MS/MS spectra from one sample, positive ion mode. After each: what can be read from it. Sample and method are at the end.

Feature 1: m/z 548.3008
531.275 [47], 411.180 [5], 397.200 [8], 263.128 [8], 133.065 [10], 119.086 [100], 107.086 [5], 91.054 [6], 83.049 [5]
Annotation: C33H42NO6+; most likely C33H38O6 as [M+NH4]+. No structure assigned. Estimated probability 0.87. tR 1174 s.
Assigned peaks: 531.275 = C33H39O6+ (loss of NH3); 411.180 = C24H27O6+; 263.128 = C15H19O4+; 133.065 = C9H9O+; 119.086 = C9H11+; 107.086 = C8H11+; 91.054 = C7H7+; 83.049 = C5H7O+

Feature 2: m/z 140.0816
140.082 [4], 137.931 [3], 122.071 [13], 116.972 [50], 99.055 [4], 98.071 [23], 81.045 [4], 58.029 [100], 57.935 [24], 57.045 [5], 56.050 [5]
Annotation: C6H10N3O+; most likely C6H9N3O as [M+H]+. No structure assigned. Estimated probability 0.87. tR 1216 s.
Assigned peaks: 140.082 = precursor; 122.071 = C6H8N3+ (loss of H2O); 99.055 = C4H7N2O+ (loss of C2H3N); 98.071 = C4H8N3+ (loss of C2H2O); 58.029 = C2H4NO+ (loss of C4H6N2); 57.045 = C2H5N2+ (loss of C4H5NO); 56.050 = C3H6N+ (loss of C3H4N2O)
Candidates for C6H9N3O [M+H]+, with the chance of each: 0.15 2-methoxy-4,6-dimethyl-1,3,5-triazine, COc1nc(C)nc(C)n1; 0.85 other

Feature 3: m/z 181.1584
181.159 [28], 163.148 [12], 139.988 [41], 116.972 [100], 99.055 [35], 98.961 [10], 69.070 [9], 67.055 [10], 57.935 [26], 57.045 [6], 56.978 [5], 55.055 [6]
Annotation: Ion formula C12H21O+; adduct and structure open. Much of the strong signal is not assigned to this ion. tR 1229 s.

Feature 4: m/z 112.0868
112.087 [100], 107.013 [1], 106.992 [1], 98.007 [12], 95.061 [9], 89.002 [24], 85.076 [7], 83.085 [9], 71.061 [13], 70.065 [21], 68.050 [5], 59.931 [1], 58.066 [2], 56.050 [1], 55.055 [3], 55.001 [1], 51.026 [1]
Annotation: Ion formula C5H10N3+; adduct and structure open. Likely class: Azoles. Estimated probability 1.00. tR 1262 s.
Assigned peaks: 112.087 = precursor; 95.061 = C5H7N2+ (loss of NH3); 85.076 = C4H9N2+ (loss of HCN); 71.061 = C3H7N2+ (loss of C2H3N); 70.065 = C4H8N+ (loss of CH2N2); 68.050 = C4H6N+ (loss of CH4N2); 58.066 = C3H8N+ (loss of C2H2N2); 56.050 = C3H6N+ (loss of C2H4N2); 55.055 = C4H7+ (loss of CH3N3)

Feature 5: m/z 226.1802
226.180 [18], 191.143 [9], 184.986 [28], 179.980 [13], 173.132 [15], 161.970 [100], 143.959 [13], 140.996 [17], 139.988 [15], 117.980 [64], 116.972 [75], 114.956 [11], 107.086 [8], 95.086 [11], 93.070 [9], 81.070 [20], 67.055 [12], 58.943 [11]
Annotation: Ion formula probably C13H24NO2+. This spectrum alone may not be enough to confirm it. Much of the strong signal is not assigned to this ion. tR 1298 s.

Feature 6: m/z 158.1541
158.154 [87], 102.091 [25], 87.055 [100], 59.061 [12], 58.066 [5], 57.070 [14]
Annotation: C9H20NO+; most likely C9H19NO as [M+H]+. No structure assigned. tR 1310 s.

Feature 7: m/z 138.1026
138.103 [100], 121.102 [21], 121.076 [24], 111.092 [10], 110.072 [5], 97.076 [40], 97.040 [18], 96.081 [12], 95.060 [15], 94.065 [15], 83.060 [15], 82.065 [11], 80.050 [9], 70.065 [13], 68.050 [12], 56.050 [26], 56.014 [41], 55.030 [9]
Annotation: Ion formula C7H12N3+; adduct and structure open. Estimated probability 1.00. tR 1323 s.
Assigned peaks: 138.103 = precursor; 121.076 = C7H9N2+ (loss of NH3); 111.092 = C6H11N2+ (loss of HCN); 110.072 = C5H8N3+ (loss of C2H4); 97.076 = C5H9N2+ (loss of C2H3N); 96.081 = C6H10N+ (loss of CH2N2); 95.060 = C5H7N2+ (loss of C2H5N); 94.065 = C6H8N+ (loss of CH4N2); 83.060 = C4H7N2+ (loss of C3H5N); 82.065 = C5H8N+ (loss of C2H4N2); 80.050 = C5H6N+ (loss of C2H6N2); 70.065 = C4H8N+ (loss of C3H4N2); 68.050 = C4H6N+ (loss of C3H6N2); 56.050 = C3H6N+ (loss of C4H6N2); 55.030 = C2H3N2+ (loss of C5H9N)

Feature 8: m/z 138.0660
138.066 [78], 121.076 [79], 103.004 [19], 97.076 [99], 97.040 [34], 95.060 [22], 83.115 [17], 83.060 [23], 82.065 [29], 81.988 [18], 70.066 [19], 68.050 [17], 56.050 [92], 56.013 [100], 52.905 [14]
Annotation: Ion formula probably C6H8N3O+. Estimated probability 0.81. tR 1331 s.
Assigned peaks: 138.066 = precursor; 97.040 = C4H5N2O+ (loss of C2H3N); 95.060 = C5H7N2+ (loss of HNCO); 83.060 = C4H7N2+ (loss of C2HNO); 82.065 = C5H8N+ (loss of CN2O); 70.066 = C4H8N+ (loss of C2N2O); 68.050 = C4H6N+ (loss of C2H2N2O); 56.050 = C3H6N+ (loss of C3H2N2O); 56.013 = C2H2NO+ (loss of C4H6N2)

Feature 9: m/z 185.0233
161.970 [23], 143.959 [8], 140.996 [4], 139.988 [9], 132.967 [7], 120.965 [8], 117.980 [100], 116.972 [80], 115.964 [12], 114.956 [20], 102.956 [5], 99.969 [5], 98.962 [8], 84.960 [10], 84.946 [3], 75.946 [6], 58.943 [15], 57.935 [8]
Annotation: Reads as inorganic or metal-containing ion. Estimated probability 0.80. tR 1369 s.

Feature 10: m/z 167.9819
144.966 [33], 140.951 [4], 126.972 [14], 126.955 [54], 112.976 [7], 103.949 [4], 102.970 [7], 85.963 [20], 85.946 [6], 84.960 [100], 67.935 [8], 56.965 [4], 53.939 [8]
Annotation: Reads as inorganic or metal-containing ion. Estimated probability 0.80. tR 1379 s.

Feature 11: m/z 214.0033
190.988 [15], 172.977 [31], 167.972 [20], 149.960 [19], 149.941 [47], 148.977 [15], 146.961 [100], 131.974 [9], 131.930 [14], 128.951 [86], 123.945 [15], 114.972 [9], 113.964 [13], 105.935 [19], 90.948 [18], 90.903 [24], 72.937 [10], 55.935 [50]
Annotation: Reads as inorganic or metal-containing ion. Estimated probability 0.80. tR 1382 s.

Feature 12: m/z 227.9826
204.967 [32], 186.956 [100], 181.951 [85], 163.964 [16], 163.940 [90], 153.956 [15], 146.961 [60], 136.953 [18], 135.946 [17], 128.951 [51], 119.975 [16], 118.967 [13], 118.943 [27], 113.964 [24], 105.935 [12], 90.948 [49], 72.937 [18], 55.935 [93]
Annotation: Reads as inorganic or metal-containing ion. Estimated probability 0.80. tR 1388 s.

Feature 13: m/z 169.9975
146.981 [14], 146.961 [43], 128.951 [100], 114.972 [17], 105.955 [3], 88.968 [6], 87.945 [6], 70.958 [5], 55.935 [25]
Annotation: Reads as inorganic or metal-containing ion. Estimated probability 0.80. tR 1391 s.

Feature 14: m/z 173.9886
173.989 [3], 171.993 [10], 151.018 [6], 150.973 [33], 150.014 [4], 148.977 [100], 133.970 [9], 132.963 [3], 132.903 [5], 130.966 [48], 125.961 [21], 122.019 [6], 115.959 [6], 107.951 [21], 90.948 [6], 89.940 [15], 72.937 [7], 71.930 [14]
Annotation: Reads as inorganic or metal-containing ion. Estimated probability 0.80. tR 1459 s.

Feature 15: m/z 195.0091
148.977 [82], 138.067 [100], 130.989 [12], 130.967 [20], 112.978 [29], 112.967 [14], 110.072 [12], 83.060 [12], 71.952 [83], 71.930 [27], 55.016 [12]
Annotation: Reads as inorganic or metal-containing ion. Estimated probability 0.80. tR 1474 s.

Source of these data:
Instrument: Thermo Q-Exactive Focus
Run type: pooled QC
Study: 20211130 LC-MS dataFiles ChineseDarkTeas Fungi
